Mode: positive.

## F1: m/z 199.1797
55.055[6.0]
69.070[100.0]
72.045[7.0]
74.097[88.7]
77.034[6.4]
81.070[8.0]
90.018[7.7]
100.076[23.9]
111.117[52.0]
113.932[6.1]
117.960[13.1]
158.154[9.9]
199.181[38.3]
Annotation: Ion C11H23N2O+, likely [M+H]+ of C11H22N2O; structure open. Estimated probability 0.71. RT = 656 s.
Ranked candidates for C11H22N2O [M+H]+: 0.06 3-cyclohexyl-1,1-diethylurea, CCN(CC)C(=O)NC1CCCCC1; 0.04 1-ethyl-3-[(2,2,3,3-tetramethylcyclopropyl)methyl]urea, CCNC(=O)NCC1C(C)(C)C1(C)C; 0.90 not listed
Assigned peaks: 55.055 = C4H7+ (C7H16N2O lost); 69.070 = C5H9+ (C6H14N2O lost); 72.045 = C3H6NO+ (C8H17N lost); 74.097 = C4H12N+ (C7H11NO lost); 81.070 = C6H9+ (C5H14N2O lost); 100.076 = C5H10NO+ (C6H13N lost); 111.117 = C8H15+ (C3H8N2O lost); 158.154 = C9H20NO+ (C2H3N lost); 199.181 = C11H23N2O+ precursor

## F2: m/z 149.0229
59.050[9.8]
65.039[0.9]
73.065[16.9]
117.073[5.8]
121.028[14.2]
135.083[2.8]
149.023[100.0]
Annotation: The ion is C8H5O3+. RT = 661 s

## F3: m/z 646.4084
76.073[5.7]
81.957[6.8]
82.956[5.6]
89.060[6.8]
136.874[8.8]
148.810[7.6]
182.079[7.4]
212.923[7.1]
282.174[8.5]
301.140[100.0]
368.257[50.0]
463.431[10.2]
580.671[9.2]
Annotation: The ion is C40H56NO6+. Another ion of the same compound would help confirm this. Some main peaks are unassigned, so the spectrum may be mixed. RT = 662 s

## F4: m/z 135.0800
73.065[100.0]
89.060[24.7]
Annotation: The ion is C9H11O+. RT = 663 s

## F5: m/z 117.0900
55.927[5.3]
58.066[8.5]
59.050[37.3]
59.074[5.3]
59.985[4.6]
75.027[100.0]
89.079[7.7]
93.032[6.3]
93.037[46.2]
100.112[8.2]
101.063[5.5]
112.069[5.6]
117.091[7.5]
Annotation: Best ion formula, uncertain: C6H13O2+. A better scan would help confirm this. Some main peaks are unassigned, so the spectrum may be mixed. RT = 664 s

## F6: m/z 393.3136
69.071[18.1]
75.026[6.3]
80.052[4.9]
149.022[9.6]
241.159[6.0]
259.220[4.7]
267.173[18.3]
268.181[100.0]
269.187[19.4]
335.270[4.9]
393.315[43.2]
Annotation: Best ion formula, uncertain: C28H41O+. A better scan would help confirm this. Estimated probability 0.87. RT = 665 s.
Assigned peaks: 69.071 = C5H9+; 241.159 = C17H21O+ (C11H20 lost); 267.173 = C19H23O+ (C9H18 lost); 268.181 = C19H24O+•; 393.315 = C28H41O+ precursor

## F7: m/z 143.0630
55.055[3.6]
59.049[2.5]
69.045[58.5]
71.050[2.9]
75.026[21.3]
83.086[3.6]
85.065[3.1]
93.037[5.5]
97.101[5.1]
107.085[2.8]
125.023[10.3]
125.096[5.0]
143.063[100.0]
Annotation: Ion C6H11N2S+, likely [M+H]+ of C6H10N2S; structure open. A better scan would help confirm this. Estimated probability 0.89. RT = 665 s.
Ranked candidates for C6H10N2S [M+H]+: 0.17 3-imidazol-1-ylpropane-1-thiol, SCCCn1ccnc1; 0.83 not listed
Assigned peaks: 55.055 = C4H7+ (C2H4N2S lost); 69.045 = C3H5N2+ (C3H6S lost); 75.026 = C3H7S+ (C3H4N2 lost); 83.086 = C6H11+ (N2S lost); 143.063 = C6H11N2S+ precursor

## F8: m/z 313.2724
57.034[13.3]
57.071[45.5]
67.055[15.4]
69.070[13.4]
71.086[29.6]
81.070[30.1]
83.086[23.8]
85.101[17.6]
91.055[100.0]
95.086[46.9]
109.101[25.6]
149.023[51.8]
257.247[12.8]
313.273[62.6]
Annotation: A weak lead: MG 16:0, C19H38O4, [M+H-H2O]+. Estimated probability 0.55. RT = 667 s.
Assigned peaks: 57.034 = C3H5O+; 57.071 = C4H9+; 67.055 = C5H7+; 69.070 = C5H9+; 71.086 = C5H11+; 81.070 = C6H9+; 83.086 = C6H11+; 85.101 = C6H13+; 91.055 = C7H7+; 95.086 = C7H11+; 109.101 = C8H13+; 257.247 = C16H33O2+ (C3H4O lost); 313.273 = C19H37O3+ precursor

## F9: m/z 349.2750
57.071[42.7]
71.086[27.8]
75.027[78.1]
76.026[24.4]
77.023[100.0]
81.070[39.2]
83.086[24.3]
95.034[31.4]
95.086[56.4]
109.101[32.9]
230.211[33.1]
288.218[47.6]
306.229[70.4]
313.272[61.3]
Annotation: Small ions: 109.101 C8H13+, 95.086 C7H11+, 83.086 C6H11+, 81.070 C6H9+, 77.023 C2H5O3+, 71.086 C5H11+, 57.071 C4H9+. Formula: undetermined. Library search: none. RT = 668 s

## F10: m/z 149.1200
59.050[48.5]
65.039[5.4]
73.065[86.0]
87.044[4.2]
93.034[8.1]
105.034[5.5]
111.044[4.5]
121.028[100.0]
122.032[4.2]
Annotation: Formula: undetermined. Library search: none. RT = 668 s

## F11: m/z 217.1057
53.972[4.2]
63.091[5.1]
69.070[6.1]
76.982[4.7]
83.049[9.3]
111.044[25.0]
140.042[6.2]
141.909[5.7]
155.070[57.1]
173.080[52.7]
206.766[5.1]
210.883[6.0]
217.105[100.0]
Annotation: Ranked ion formulas (unconfirmed): C10H17O5+ (score 0.59, explains 61%). If right, neutral C10H16O5, [M+H]+. Assuming C10H17O5+: fragment formulas: 173.080 C8H13O4+, 155.070 C8H11O3+, 111.044 C6H7O2+, 83.049 C5H7O+, 69.070 C5H9+. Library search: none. RT = 670 s

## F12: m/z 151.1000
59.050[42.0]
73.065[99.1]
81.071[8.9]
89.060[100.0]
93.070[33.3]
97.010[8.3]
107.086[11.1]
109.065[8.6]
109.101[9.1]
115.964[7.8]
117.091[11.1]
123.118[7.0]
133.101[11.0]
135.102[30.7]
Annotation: Small ions: 109.101 C8H13+, 107.086 C8H11+, 93.070 C7H9+, 81.071 C6H9+. Formula: undetermined. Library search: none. RT = 671 s

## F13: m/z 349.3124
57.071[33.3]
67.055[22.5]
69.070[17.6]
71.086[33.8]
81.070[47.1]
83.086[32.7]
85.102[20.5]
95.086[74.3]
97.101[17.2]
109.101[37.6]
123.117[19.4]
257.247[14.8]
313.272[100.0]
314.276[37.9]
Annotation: Likely the lipid MG 16:0 (C19H38O4, [M+NH4]+). What was isolated is the M+1 isotope of that ion. Estimated probability 0.72. RT = 673 s

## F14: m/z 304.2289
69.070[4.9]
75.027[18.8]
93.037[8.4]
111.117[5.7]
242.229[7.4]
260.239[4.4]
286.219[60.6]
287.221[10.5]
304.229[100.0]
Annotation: Mass differences fit H2O to 286.219. Small ions: 111.117 C8H15+, 69.070 C5H9+. Ranked ion formulas (unconfirmed): C16H34NO2S+ (score 0.37, explains 79%). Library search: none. RT = 674 s

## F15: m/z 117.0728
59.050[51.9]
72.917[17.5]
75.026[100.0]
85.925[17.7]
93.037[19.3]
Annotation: The ion is C6H13S+. Some main peaks are unassigned, so the spectrum may be mixed. RT = 674 s

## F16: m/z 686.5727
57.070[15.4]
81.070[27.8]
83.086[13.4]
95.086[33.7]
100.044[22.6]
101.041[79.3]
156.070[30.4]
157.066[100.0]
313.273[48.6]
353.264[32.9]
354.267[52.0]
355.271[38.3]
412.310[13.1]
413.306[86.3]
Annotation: Small ions: 95.086 C7H11+, 83.086 C6H11+, 81.070 C6H9+, 57.070 C4H9+. Formula: undetermined. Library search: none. RT = 675 s

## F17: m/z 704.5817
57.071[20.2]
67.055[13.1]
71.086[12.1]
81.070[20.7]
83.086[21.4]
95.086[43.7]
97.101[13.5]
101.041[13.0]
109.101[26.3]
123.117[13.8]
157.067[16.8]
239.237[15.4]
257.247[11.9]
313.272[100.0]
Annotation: Small ions: 123.117 C9H15+, 109.101 C8H13+, 97.101 C7H13+, 95.086 C7H11+, 83.086 C6H11+, 81.070 C6H9+, 71.086 C5H11+, 67.055 C5H7+, 57.071 C4H9+. Formula: undetermined. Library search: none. RT = 676 s

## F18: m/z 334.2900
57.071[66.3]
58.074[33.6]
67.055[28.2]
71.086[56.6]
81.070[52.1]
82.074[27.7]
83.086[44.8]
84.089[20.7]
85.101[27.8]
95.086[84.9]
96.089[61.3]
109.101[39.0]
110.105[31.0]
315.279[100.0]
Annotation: Small ions: 109.101 C8H13+, 95.086 C7H11+, 85.101 C6H13+, 83.086 C6H11+, 81.070 C6H9+, 71.086 C5H11+, 67.055 C5H7+, 57.071 C4H9+. Formula: undetermined. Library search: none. RT = 679 s

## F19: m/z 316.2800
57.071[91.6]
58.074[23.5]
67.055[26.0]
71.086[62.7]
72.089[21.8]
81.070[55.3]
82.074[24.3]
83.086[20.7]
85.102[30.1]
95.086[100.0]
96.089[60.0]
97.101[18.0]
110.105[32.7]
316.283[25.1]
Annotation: Small ions: 97.101 C7H13+, 95.086 C7H11+, 85.102 C6H13+, 83.086 C6H11+, 81.070 C6H9+, 71.086 C5H11+, 67.055 C5H7+, 57.071 C4H9+. Formula: undetermined. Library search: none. RT = 680 s

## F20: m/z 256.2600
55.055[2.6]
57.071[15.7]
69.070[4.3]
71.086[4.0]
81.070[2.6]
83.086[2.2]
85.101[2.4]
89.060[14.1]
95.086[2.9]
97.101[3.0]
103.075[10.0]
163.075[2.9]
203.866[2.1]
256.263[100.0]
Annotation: Best ion formula, uncertain: C16H34NO+. Estimated probability 0.77. RT = 681 s.
Assigned peaks: 55.055 = C4H7+; 57.071 = C4H9+ (C12H25NO lost); 69.070 = C5H9+ (C11H25NO lost); 71.086 = C5H11+ (C11H23NO lost); 81.070 = C6H9+ (C10H25NO lost); 83.086 = C6H11+ (C10H23NO lost); 85.101 = C6H13+ (C10H21NO lost); 95.086 = C7H11+ (C9H23NO lost); 97.101 = C7H13+ (C9H21NO lost); 256.263 = C16H34NO+ precursor

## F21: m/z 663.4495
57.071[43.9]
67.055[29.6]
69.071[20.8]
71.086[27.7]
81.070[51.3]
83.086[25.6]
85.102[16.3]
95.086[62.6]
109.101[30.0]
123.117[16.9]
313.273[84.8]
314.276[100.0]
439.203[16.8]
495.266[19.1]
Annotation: Best ion formula, uncertain: C42H64O4P+. A better scan would help confirm this. Estimated probability 0.59. RT = 681 s.
Ranked candidates for C42H63O4P [M+H]+: 0.20 Tris(2,4-di-tert-butylphenyl)phosphate, CC(C)(C)c1ccc(OP(=O)(Oc2ccc(C(C)(C)C)cc2C(C)(C)C)Oc2ccc(C(C)(C)C)cc2C(C)(C)C)c(C(C)(C)C)c1; 0.80 not listed
Assigned peaks: 57.071 = C4H9+; 67.055 = C5H7+; 69.071 = C5H9+; 71.086 = C5H11+; 81.070 = C6H9+; 83.086 = C6H11+; 85.102 = C6H13+; 95.086 = C7H11+; 109.101 = C8H13+; 123.117 = C9H15+; 439.203 = C26H32O4P+; 495.266 = C30H40O4P+ (C12H24 lost)

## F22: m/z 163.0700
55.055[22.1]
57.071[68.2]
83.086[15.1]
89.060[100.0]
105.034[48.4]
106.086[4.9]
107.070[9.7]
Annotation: Small ions: 107.070 C4H11O3+, 89.060 C4H9O2+. Possible markers: 89.060 (polyethylene glycol unit). Formula: undetermined. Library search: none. RT = 682 s

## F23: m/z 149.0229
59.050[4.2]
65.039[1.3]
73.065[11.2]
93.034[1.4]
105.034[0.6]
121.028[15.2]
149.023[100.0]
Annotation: The ion is C8H5O3+. RT = 682 s

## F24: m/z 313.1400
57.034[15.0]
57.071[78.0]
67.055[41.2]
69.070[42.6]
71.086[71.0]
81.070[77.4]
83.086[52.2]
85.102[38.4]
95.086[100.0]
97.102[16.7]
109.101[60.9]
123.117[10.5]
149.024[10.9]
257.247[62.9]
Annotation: Tentatively Benzyl butyl phthalate, CCCCOC(=O)c1ccccc1C(=O)OCc1ccccc1 or a related isomer (C19H20O4, [M+H]+). A better scan would help confirm this. Estimated probability 0.64. RT = 682 s.
Ranked candidates for C19H20O4 [M+H]+: 0.26 Benzyl butyl phthalate, CCCCOC(=O)c1ccccc1C(=O)OCc1ccccc1; 0.74 not listed
Assigned peaks: 57.034 = C3H5O+; 57.071 = C4H9+; 67.055 = C5H7+; 69.070 = C5H9+; 71.086 = C5H11+; 81.070 = C6H9+; 83.086 = C6H11+; 85.102 = C6H13+; 95.086 = C7H11+; 97.102 = C7H13+; 109.101 = C8H13+; 123.117 = C9H15+ (C10H6O4 lost); 149.024 = C8H5O3+ (C11H16O lost)

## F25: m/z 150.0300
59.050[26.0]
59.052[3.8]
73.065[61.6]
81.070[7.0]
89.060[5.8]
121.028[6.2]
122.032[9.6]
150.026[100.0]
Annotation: Small ions: 89.060 C4H9O2+, 59.050 C3H7O+. Formula: undetermined. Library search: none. RT = 684 s

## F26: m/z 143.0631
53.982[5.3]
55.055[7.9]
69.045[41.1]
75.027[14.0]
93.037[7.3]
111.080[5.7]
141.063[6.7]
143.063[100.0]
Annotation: Ion C6H11N2S+, likely [M+H]+ of C6H10N2S; structure open. A better scan would help confirm this. Estimated probability 0.80. RT = 692 s.
Ranked candidates for C6H10N2S [M+H]+: 0.39 3-imidazol-1-ylpropane-1-thiol, SCCCn1ccnc1; 0.61 not listed
Assigned peaks: 55.055 = C4H7+ (C2H4N2S lost); 69.045 = C3H5N2+ (C3H6S lost); 75.027 = C3H7S+ (C3H4N2 lost); 143.063 = C6H11N2S+ precursor

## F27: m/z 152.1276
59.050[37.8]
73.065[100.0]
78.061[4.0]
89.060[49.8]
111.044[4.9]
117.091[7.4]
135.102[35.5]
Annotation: [M+NH4]+ of C6H14O3, probably 2-(2-Ethoxyethoxy)ethanol, CCOCCOCCO. Likely class: Organooxygen compounds. Estimated probability 0.81. RT = 693 s.
Ranked candidates for C6H14O3 [M+NH4]+: 0.81 2-(2-Ethoxyethoxy)ethanol, CCOCCOCCO; 0.19 not listed
Assigned peaks: 59.050 = C3H7O+ (C3H11NO2 lost); 73.065 = C4H9O+ from *CCOCC; 89.060 = C4H9O2+ (C2H9NO lost); 117.091 = C6H13O2+ (H2O + NH3 lost); 135.102 = C6H15O3+ (NH3 lost)

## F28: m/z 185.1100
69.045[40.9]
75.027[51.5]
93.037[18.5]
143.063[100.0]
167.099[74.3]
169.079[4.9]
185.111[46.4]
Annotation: Mass differences fit H2O to 167.099, C3H6 to 143.063. Small ions: 69.045 C3H5N2+. Formula: undetermined. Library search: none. RT = 695 s

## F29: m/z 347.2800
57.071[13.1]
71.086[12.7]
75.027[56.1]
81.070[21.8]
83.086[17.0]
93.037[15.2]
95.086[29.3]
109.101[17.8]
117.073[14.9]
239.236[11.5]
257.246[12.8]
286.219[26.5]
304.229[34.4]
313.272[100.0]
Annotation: Small ions: 109.101 C8H13+, 95.086 C7H11+, 83.086 C6H11+, 81.070 C6H9+, 71.086 C5H11+, 57.071 C4H9+. Formula: undetermined. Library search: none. RT = 696 s

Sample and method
Organisms in the study include: Bacteria, Fungi
MS platform: Q Exactive Plus
Preparation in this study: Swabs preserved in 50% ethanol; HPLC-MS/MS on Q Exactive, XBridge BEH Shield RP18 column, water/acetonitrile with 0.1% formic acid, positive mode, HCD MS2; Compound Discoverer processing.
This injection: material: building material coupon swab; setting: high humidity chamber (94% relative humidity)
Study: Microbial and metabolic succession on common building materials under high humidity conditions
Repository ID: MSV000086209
